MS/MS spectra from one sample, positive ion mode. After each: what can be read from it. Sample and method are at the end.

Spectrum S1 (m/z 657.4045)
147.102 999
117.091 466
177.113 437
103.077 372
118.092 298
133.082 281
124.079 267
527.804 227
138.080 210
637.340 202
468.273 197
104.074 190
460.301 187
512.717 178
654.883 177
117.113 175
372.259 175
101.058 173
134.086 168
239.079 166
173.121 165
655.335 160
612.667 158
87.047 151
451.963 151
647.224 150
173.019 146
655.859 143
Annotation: By mass alone: 117.113 C4H13N4+, 103.077 C5H11O2+. RT 274 s.

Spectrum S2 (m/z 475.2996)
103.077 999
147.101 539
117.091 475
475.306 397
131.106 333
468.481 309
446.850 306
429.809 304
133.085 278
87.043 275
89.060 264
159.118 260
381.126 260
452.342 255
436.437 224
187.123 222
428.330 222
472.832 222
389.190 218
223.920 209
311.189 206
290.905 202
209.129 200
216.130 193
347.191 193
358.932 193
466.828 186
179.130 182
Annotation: By mass alone: 89.060 C4H9O2+, 87.043 C4H7O2+. RT 278 s.

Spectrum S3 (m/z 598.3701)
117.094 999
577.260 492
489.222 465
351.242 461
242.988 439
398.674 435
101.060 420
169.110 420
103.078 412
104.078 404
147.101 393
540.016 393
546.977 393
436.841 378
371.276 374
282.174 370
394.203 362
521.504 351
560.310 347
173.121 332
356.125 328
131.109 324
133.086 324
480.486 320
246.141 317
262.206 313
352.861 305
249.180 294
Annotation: Not annotated. RT 283 s.

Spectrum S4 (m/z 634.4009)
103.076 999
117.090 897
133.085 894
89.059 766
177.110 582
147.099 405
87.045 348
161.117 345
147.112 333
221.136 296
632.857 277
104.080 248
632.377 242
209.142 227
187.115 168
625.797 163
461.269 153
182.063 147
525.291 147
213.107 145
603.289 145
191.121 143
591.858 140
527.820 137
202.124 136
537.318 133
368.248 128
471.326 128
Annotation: By mass alone: 89.059 C4H9O2+, 87.045 C4H7O2+. RT 303 s.

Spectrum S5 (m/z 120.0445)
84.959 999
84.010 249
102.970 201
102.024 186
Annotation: Tentative composition C7H6NO+. Much of the strong signal is not assigned to this ion. RT 315 s.

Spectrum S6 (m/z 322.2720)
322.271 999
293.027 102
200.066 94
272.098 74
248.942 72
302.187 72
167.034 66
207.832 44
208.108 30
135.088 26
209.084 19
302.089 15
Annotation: The ion is C18H37NNaO2+. This ion alone may not settle the call. RT 331 s.

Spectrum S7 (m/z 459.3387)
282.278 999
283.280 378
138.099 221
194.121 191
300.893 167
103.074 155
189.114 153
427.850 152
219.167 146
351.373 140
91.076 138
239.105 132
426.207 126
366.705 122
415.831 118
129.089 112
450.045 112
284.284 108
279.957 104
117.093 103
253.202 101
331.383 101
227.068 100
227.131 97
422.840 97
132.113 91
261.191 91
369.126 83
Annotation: By mass alone: 132.113 C5H14N3O+, 117.093 C6H13O2+, 91.076 C4H11O2+. RT 340 s.

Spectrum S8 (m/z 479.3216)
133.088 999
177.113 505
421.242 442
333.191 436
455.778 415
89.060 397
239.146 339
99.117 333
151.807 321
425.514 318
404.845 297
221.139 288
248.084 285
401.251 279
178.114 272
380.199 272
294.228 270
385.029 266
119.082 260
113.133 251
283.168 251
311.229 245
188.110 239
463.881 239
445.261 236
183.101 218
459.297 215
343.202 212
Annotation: By mass alone: 113.133 C8H17+, 99.117 C7H15+, 89.060 C4H9O2+. RT 391 s.

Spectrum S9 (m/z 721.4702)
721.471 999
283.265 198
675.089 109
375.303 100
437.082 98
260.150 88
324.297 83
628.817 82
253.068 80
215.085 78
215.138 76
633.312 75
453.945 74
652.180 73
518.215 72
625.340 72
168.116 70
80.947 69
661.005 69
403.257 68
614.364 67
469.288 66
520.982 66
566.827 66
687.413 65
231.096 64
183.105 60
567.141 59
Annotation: The ion is C35H70NaO13+. This ion alone may not settle the call. RT 403 s.

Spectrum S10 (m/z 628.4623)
227.202 999 C14H27O2+
628.461 707 C31H66NO11+ (precursor)
299.196 81
147.104 77
351.255 77
466.541 65
207.056 62
532.126 62
228.201 61
280.109 53
295.151 53
452.995 47
607.337 47
329.208 45 C21H29O3+
625.333 45
299.257 44 C18H35O3+
455.241 43
467.034 42
525.924 41
608.338 41
469.196 39
232.133 38
322.047 38
217.125 38
306.891 37
430.270 37
315.266 37
184.176 36
Annotation: [M+NH4]+ of C31H62O11; a weak lead is CCCCCCCCCCCC(=O)OCCOCCOCCOCCOCCOCCOCCOCCOCCOC or something close to it. A better scan would help confirm this. Estimated probability 0.59. RT 406 s.
Ranked candidates for C31H62O11 [M+NH4]+: 59% CCCCCCCCCCCC(=O)OCCOCCOCCOCCOCCOCCOCCOCCOCCOC; 41% none of these

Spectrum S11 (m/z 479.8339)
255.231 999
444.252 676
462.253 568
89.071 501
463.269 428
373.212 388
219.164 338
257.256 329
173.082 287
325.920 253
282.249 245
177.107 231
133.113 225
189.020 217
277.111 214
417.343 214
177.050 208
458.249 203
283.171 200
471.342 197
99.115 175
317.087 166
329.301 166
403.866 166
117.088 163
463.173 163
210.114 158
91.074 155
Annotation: By mass alone: 91.074 C4H11O2+, 89.071 C3H9N2O+. RT 429 s.

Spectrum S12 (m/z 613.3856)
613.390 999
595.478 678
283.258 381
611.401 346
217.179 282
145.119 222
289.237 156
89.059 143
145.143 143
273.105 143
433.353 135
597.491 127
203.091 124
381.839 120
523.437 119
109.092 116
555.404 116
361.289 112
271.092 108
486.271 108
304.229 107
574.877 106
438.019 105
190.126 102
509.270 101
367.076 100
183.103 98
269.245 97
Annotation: By mass alone: 145.143 C6H17N4+, 89.059 C4H9O2+. RT 440 s.

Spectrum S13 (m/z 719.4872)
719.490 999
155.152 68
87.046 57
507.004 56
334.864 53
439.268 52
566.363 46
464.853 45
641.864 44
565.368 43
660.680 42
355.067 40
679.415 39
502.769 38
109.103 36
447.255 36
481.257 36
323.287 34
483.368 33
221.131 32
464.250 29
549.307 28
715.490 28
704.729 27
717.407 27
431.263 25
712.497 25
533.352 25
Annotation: By mass alone: 109.103 C8H13+, 87.046 C4H7O2+. RT 452 s.

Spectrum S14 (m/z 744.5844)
744.581 999 C38H82NO12+ (precursor)
133.085 231 C6H13O3+
177.112 94 C8H17O4+
727.560 74 C38H79O12+ (loss of NH3)
728.569 38
115.074 31 C6H11O2+
503.300 31
459.271 27
223.235 26
504.306 24 C21H46NO12+
99.114 24
361.745 24
432.676 23
397.319 21
225.256 21 C16H33+
133.116 21
265.169 21
691.435 20
421.358 19
240.152 18
416.385 18
726.515 18
727.503 18
373.225 17
226.264 16
457.290 16
586.581 16 C36H76NO4+
135.096 16
Annotation: Tentative composition C38H82NO12+. Estimated probability 0.58. RT 468 s.
Ranked candidates for C38H78O12 [M+NH4]+: 14% CCCCCCCCCCCCCCCCOCCOCCOCCOCCOCCOCCOCCOCCOCCOCCOCCO; 86% none of these

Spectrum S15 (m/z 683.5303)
683.534 999 C36H75O11+ (precursor)
459.285 883 C20H43O11+
133.086 437 C6H13O3+
311.296 344 C20H39O2+
145.120 341
221.139 337 C10H21O5+
177.114 274 C8H17O4+
217.177 215
189.111 205 C9H17O4+
667.521 198
667.571 174
371.228 161 C16H35O9+
460.292 154
309.188 142
668.561 142
265.172 132
85.104 128
168.110 125
239.152 121 C10H23O6+
127.153 111
329.202 107
680.484 107
177.154 103
145.090 101
663.463 99
668.513 99
327.199 98
415.253 97 C18H39O10+
Annotation: C36H75O11+; most likely C36H74O11 as [M+H]+. No structure assigned. Estimated probability 0.75. RT 470 s.
Ranked candidates for C36H74O11 [M+H]+: 38% CCCCCCCCCCCCCCCCOCCOCCOCCOCCOCCOCCOCCOCCOCCOCCO; 4% CCCCCCCCCCCCOCC(CC)OCC(CC)OCCOCCOCCOCCOCCOCCOCCOCCO; 4% CCCCCCCCCCOCCOCCOCCOCCOCCOCCOCCOCCOCCOCCOCCCCCC; 3% CCCCCCCCCCCCOCCOCCOCCOCCOCCOCCOCCOCCOCCOCCOCCCC; 51% none of these

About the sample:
Species: Homo sapiens
Instrument: maXis
Material: facial skin swab
Extract: ethanol-water 1:1
Clinical group: healthy
Method: C18 reverse phase, ESI positive, maXis
Data set: Shiseido skin samples
